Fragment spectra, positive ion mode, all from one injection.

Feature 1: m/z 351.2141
[67.0546,26] [C5H7+]
[69.0702,18] [C5H9+]
[79.0543,6] [C6H7+]
[81.0701,29] [C6H9+]
[83.0857,11] [C6H11+]
[93.0698,9] [C7H9+]
[95.0855,31] [C7H11+]
[104.1067,8]
[107.0854,7] [C8H11+]
[109.1012,9] [C8H13+]
[119.0853,18] [C9H11+]
[121.1013,6] [C9H13+]
[123.0420,6] [C5H8NaO2+]
[133.1008,7] [C10H13+]
[172.9525,7]
[263.1614,59] [C14H24NaO3+ loss of C4H8O2]
[277.1767,79] [C15H26NaO3+ loss of C3H6O2]
[307.1341,20]
[309.1508,33]
[310.1541,6]
[316.2244,6]
[318.1734,6]
[327.1611,29]
[328.1652,6]
[332.2220,6]
[333.2028,34] [C18H30NaO4+ loss of H2O]
[333.2408,9]
[351.2134,100] [precursor]
-> Best ion formula, uncertain: C18H32NaO5+. A better scan would help confirm this. RT 5.8 min.

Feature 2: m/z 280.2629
[55.0547,21] [C4H7+]
[57.0704,29] [C4H9+]
[67.0546,52] [C5H7+]
[69.0702,47] [C5H9+]
[71.0859,15] [C5H11+]
[81.0700,87] [C6H9+]
[83.0856,51] [C6H11+]
[85.0650,23] [C5H9O+]
[93.0698,32] [C7H9+]
[95.0855,100] [C7H11+]
[97.1011,35] [C7H13+]
[105.0701,14] [C8H9+]
[107.0854,24] [C8H11+]
[109.1012,73] [C8H13+]
[119.0854,25] [C9H11+]
[121.1011,32] [C9H13+]
[123.1168,33] [C9H15+]
[133.0646,46]
[133.1010,27] [C10H13+]
[135.1167,30] [C10H15+]
[137.1321,16] [C10H17+]
[147.1168,24] [C11H15+]
[149.1325,19] [C11H17+]
[161.1326,18]
[175.1479,15]
[245.2263,46] [C18H29+ loss of H2O + NH3]
[263.2366,51] [C18H31O+ loss of NH3]
[280.2629,34] [precursor]
-> The ion is C18H34NO+. Likely class: Fatty Acyls. RT 5.8 min.

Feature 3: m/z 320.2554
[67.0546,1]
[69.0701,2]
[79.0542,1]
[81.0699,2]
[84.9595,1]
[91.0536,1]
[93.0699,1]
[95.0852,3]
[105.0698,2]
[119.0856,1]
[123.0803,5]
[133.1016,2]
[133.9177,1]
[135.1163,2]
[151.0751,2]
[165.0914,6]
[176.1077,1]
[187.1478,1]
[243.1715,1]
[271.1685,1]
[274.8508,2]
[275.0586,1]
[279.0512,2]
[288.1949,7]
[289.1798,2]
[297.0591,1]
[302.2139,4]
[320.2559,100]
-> Small ions: 119.0856 C9H11+, 105.0698 C8H9+, 95.0852 C7H11+, 93.0699 C7H9+, 91.0536 C7H7+, 81.0699 C6H9+, 79.0542 C6H7+, 69.0701 C5H9+, 67.0546 C5H7+. Often a marker: 91.0536 (benzyl or tropylium); isomers are possible. RT 5.8 min.

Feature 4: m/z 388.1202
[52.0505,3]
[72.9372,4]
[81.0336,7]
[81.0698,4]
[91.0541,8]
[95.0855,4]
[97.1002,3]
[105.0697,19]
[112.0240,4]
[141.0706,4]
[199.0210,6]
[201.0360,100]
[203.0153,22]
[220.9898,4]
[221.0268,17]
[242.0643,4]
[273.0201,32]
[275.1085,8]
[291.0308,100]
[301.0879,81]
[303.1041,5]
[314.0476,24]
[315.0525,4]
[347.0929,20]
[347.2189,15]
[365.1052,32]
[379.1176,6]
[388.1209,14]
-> Small ions: 105.0697 C8H9+, 91.0541 C7H7+, 81.0336 C5H5O+. RT 5.9 min.

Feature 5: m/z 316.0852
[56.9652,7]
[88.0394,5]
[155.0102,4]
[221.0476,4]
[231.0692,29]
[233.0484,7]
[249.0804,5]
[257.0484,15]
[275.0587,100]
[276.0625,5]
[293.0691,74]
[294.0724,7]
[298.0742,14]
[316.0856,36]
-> Precursor loses H2O to 298.0742. Small ions: 88.0394 C3H6NO2+. RT 5.9 min.

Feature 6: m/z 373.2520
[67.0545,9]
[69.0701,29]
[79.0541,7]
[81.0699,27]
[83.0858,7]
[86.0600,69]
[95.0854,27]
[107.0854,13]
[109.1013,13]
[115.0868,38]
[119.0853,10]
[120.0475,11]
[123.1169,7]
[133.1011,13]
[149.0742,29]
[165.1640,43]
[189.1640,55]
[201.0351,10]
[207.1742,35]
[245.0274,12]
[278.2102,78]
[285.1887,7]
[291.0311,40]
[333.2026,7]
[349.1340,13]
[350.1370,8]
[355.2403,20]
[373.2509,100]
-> Small ions: 165.1640 C12H21+, 133.1011 C10H13+, 123.1169 C9H15+, 119.0853 C9H11+, 115.0868 C5H11N2O+, 109.1013 C8H13+, 107.0854 C8H11+, 95.0854 C7H11+, 86.0600 C4H8NO+, 83.0858 C6H11+, 81.0699 C6H9+, 79.0541 C6H7+, 69.0701 C5H9+, 67.0545 C5H7+. RT 5.9 min.

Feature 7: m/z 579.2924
[55.0547,5] [C4H7+]
[67.0546,19] [C5H7+]
[69.0702,9] [C5H9+]
[79.0543,4] [C6H7+]
[81.0337,5] [C5H5O+]
[81.0700,29] [C6H9+]
[83.0855,7] [C6H11+]
[93.0700,9] [C7H9+]
[95.0855,30] [C7H11+]
[97.1011,5] [C7H13+]
[98.9841,40] [H4O4P+]
[107.0853,7] [C8H11+]
[109.0283,5] [C6H5O2+]
[109.1010,18] [C8H13+]
[119.0856,5] [C9H11+]
[121.1011,10] [C9H13+]
[123.1164,7] [C9H15+]
[133.1012,6] [C10H13+]
[147.1167,5] [C11H15+]
[149.1321,6] [C11H17+]
[155.0103,100] [C3H8O5P+]
[161.1324,6] [C12H17+]
[163.1482,4] [C12H19+]
[245.2264,13] [C18H29+]
[263.2367,21] [C18H31O+]
[317.0639,7] [C9H18O10P+]
[337.2733,48] [C21H37O3+]
[338.2770,5]
-> Best ion formula, uncertain: C27H48O11P+. RT 5.9 min.

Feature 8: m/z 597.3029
[67.0545,20] [C5H7+]
[69.0702,9] [C5H9+]
[79.0546,4] [C6H7+]
[81.0701,33] [C6H9+]
[83.0853,8] [C6H11+]
[89.0596,9] [C4H9O2+]
[91.0544,4]
[93.0698,8] [C7H9+]
[95.0853,27] [C7H11+]
[98.9839,16] [H4O4P+]
[102.9739,4]
[107.0855,7] [C8H11+]
[109.1011,9] [C8H13+]
[121.1014,4]
[135.1168,4] [C10H15+]
[155.0102,39] [C3H8O5P+]
[163.1460,4]
[263.2374,7] [C18H31O+]
[269.7680,4]
[282.1788,4]
[319.2643,4]
[337.2738,100] [C21H37O3+]
[338.2771,8]
[529.2026,4]
[546.9615,5]
-> Tentatively the lipid LPI 18:2 (C27H49O12P, [M+H]+). RT 5.9 min.

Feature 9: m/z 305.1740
[55.0183,25] [C3H3O+]
[57.0703,4] [C4H9+]
[67.0543,12] [C5H7+]
[81.0698,10] [C6H9+]
[83.0857,5] [C6H11+]
[93.0699,12] [C7H9+]
[95.0854,11] [C7H11+]
[105.0696,4]
[109.1011,5] [C8H13+]
[119.0860,4] [C9H11+]
[121.1009,5] [C9H13+]
[129.0696,18] [C10H9+]
[143.0855,49] [C11H11+]
[157.1013,51] [C12H13+]
[171.0804,26] [C12H11O+]
[185.0959,100] [C13H13O+]
[186.0990,6]
[203.1059,20] [C13H15O2+]
[213.0912,72]
[214.0947,4]
[217.0753,3]
[220.9393,4]
[231.1010,18] [C14H15O3+ loss of C4H10O]
[240.1259,6]
[241.1110,51]
[259.1213,23]
[264.1261,12]
[301.9297,3]
-> Best ion formula, uncertain: C18H25O4+. RT 5.9 min.

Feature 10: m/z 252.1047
[56.0498,8] [C3H6N+]
[57.0702,11] [C4H9+]
[67.0546,25] [C5H7+]
[69.0701,5] [C5H9+]
[79.0541,4] [C6H7+]
[81.0700,33] [C6H9+]
[83.0855,12] [C6H11+]
[85.1012,5] [C6H13+]
[91.0543,4] [C7H7+]
[93.0699,15] [C7H9+]
[95.0854,35] [C7H11+]
[97.0646,11] [C6H9O+]
[107.0854,13] [C8H11+]
[109.1012,23] [C8H13+]
[111.0805,4] [C7H11O+]
[119.0854,5] [C9H11+]
[121.1007,14] [C9H13+]
[123.1167,11] [C9H15+]
[131.0853,3] [C10H11+]
[133.1009,11] [C10H13+]
[135.1167,11] [C10H15+]
[137.0961,4] [C9H13O+]
[149.1322,4] [C11H17+]
[187.0271,3]
[215.1799,4]
[222.0583,15] [C11H12NO2S+ loss of C2H6]
[237.0820,22] [C12H15NO2S+•]
[252.1048,100] [precursor]
-> Best ion formula, uncertain: C13H18NO2S+. RT 5.9 min.

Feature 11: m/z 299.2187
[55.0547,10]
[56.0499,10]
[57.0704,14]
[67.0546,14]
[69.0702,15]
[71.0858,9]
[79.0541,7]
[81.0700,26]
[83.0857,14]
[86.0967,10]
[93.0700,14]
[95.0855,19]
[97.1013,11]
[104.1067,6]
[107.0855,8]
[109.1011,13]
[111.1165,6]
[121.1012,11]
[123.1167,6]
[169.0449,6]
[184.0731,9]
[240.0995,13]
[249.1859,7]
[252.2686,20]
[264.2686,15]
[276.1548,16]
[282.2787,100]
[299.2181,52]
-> The ion is C15H32NaO4+. This ion alone may not settle the call. RT 5.9 min.

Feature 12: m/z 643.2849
[67.0545,18] [C5H7+]
[69.0703,9] [C5H9+]
[79.0543,14] [C6H7+]
[81.0701,14] [C6H9+]
[89.0600,5] [C4H9O2+]
[91.0542,22] [C7H7+]
[93.0698,17] [C7H9+]
[95.0855,13] [C7H11+]
[104.1071,5]
[105.0698,15] [C8H9+]
[107.0855,6] [C8H11+]
[117.0694,5] [C9H9+]
[119.0856,15] [C9H11+]
[120.9660,12]
[121.1010,10] [C9H13+]
[129.0546,11] [C6H9O3+]
[131.0860,5] [C10H11+]
[133.1009,5] [C10H13+]
[176.9922,42] [C3H7NaO5P+]
[203.0526,15] [C6H12NaO6+]
[203.1793,5] [C15H23+]
[265.0079,36] [C6H11NaO8P+]
[283.0184,100] [C6H13NaO9P+]
[401.2671,15]
[463.2215,86] [C23H37NaO6P+]
[464.2258,5]
[481.2308,10] [C23H39NaO7P+]
[643.2861,45] [precursor]
-> Tentatively the lipid LPI 20:4 (C29H49O12P, [M+Na]+). RT 5.9 min.

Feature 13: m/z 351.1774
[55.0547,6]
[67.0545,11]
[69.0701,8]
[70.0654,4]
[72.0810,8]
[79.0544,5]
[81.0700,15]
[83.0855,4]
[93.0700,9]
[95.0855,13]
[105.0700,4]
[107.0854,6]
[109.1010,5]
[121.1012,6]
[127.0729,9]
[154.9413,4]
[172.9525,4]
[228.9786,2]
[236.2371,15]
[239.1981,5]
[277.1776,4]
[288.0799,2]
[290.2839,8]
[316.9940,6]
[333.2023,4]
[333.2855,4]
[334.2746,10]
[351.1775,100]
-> Precursor loses C2H2O3 to 277.1776. Small ions: 121.1012 C9H13+, 109.1010 C8H13+, 107.0854 C8H11+, 105.0700 C8H9+, 95.0855 C7H11+, 93.0700 C7H9+, 83.0855 C6H11+, 81.0700 C6H9+, 79.0544 C6H7+, 72.0810 C4H10N+, 70.0654 C4H8N+, 69.0701 C5H9+, 67.0545 C5H7+, 55.0547 C4H7+. Often a marker: 70.0654 (proline immonium); isomers are possible. RT 5.9 min.

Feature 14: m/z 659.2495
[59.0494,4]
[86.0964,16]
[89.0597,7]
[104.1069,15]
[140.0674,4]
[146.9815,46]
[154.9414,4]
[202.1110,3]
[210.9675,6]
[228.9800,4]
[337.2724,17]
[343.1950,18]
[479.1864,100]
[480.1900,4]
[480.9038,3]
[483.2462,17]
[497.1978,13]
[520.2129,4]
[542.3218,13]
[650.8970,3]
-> Precursor loses C6H10O5 to 497.1978, C6H12O6 to 479.1864. Small ions: 104.1069 C5H14NO+, 89.0597 C4H9O2+, 86.0964 C5H12N+. Often a marker: 86.0964 (leucine or isoleucine immonium); isomers are possible. RT 5.9 min.

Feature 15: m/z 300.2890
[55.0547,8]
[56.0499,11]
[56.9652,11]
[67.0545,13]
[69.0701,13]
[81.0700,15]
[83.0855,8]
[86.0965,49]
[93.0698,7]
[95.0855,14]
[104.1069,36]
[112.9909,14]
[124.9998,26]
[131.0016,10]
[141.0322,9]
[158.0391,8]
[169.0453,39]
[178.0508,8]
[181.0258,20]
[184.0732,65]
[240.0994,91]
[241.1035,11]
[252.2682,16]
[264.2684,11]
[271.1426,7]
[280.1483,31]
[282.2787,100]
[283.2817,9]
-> Precursor loses H2O to 282.2787, 2 H2O to 264.2684. Small ions: 104.1069 C5H14NO+, 95.0855 C7H11+, 93.0698 C7H9+, 86.0965 C5H12N+, 83.0855 C6H11+, 81.0700 C6H9+, 69.0701 C5H9+, 67.0545 C5H7+, 56.0499 C3H6N+, 55.0547 C4H7+. Often a marker: 104.1069 (choline); isomers are possible. RT 5.9 min.

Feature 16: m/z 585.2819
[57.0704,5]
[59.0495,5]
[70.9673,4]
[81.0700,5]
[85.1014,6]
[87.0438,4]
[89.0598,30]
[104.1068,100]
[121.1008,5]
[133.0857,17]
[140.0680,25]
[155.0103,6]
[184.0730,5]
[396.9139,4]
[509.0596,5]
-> Best ion formula, uncertain: C29H46O10P+. A better scan would help confirm this. Much of the strong signal is not assigned to this ion. RT 5.9 min.

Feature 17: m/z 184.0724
[60.0812,11] [C3H10N+ protonated trimethylamine]
[60.9581,13]
[72.9374,9]
[84.9597,8]
[86.0965,59] [C5H12N+ loss of H3PO4]
[90.9477,4]
[98.9839,2]
[101.9841,5]
[104.1067,2]
[113.9636,12]
[114.9561,2]
[114.9650,3]
[116.9720,2]
[118.9673,7]
[120.9648,4]
[124.9997,39] [C2H6O4P+ loss of C3H9N]
[131.9745,3]
[141.9586,3]
[141.9833,5]
[143.9811,2]
[154.9898,3]
[159.9689,2]
[184.0732,100] [precursor]
-> Likely Phosphocholine, C[N+](C)(C)CCOP(=O)([O-])O (C5H15NO4P, [M]+). RT 5.9 min.
Ranked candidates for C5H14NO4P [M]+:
  Phosphocholine, C[N+](C)(C)CCOP(=O)([O-])O (84%)
  something else (16%)

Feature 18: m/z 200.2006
[55.0547,1] [C4H7+]
[57.0703,8] [C4H9+]
[69.0702,2] [C5H9+]
[71.0494,1] [C4H7O+]
[71.0858,3] [C5H11+]
[74.0603,4] [C3H8NO+]
[83.0857,2] [C6H11+]
[85.1013,1]
[88.0757,19] [C4H10NO+]
[95.0856,1]
[97.1012,1] [C7H13+]
[100.0756,1] [C5H10NO+]
[102.0913,11] [C5H12NO+ loss of C7H14]
[116.1069,3] [C6H14NO+ loss of C6H12]
[117.9595,2]
[128.9506,1]
[130.1225,1] [C7H16NO+ loss of C5H10]
[200.2008,100] [precursor]
-> Likely Dodecanamide, CCCCCCCCCCCC(N)=O or a close isomer (C12H25NO, [M+H]+). RT 6.0 min.
Ranked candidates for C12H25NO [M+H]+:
  Dodecanamide, CCCCCCCCCCCC(N)=O (76%)
  something else (24%)

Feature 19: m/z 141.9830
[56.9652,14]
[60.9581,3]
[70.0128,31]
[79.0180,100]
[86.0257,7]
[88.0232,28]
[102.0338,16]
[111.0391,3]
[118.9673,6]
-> Small ions: 79.0180 C5H3O+. RT 6.0 min.

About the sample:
Organism or sample type: Mus musculus
Mass spectrometer: Q Exactive
Sample metadata: method: C18 reverse phase, positive mode, Q Exactive; strain: C57BL/6N; treatment: control (no sleep deprivation); material: serum; extract: methanol-water (4:1); health: healthy
Study: ONR Primary - plasma
